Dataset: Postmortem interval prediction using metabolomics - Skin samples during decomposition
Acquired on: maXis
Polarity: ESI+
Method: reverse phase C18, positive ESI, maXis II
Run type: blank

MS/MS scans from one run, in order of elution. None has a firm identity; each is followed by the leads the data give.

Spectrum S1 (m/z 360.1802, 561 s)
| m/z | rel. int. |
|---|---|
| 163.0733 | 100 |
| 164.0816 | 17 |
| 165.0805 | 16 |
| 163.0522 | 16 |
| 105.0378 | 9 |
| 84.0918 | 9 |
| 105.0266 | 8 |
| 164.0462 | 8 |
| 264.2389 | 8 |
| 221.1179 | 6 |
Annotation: Ion formula probably C20H26NO5+. Much of the strong signal is not assigned to this ion.

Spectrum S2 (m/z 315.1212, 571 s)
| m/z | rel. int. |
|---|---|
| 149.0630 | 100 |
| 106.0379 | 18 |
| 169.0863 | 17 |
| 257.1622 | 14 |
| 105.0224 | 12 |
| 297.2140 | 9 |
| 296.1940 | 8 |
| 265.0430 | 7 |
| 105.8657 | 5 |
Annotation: Ion formula probably C18H19O5+. A better scan would help confirm this. Much of the strong signal is not assigned to this ion.

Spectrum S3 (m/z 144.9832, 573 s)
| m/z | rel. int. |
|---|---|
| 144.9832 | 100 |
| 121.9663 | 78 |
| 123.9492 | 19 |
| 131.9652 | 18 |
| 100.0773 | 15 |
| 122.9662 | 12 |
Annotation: Ion formula probably C5H2N2NaS+. A better scan would help confirm this. Much of the strong signal is not assigned to this ion.

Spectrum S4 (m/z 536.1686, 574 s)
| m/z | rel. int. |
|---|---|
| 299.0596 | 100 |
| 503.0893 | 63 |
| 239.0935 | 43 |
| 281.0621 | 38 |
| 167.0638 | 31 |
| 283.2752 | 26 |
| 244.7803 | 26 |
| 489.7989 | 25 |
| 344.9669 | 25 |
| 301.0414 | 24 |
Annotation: Likely siloxane background ion. A better scan would help confirm this.

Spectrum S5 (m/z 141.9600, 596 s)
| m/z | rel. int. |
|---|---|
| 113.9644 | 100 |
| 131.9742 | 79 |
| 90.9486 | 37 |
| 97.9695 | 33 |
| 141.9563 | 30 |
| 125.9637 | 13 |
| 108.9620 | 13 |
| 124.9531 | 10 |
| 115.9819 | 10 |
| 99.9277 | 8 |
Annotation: Likely inorganic or metal-containing ion.

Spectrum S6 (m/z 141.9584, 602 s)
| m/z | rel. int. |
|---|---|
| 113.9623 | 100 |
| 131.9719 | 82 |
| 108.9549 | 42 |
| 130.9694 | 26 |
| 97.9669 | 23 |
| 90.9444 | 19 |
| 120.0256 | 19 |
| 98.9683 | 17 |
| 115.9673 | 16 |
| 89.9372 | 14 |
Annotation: Likely inorganic or metal-containing ion. A better scan would help confirm this.
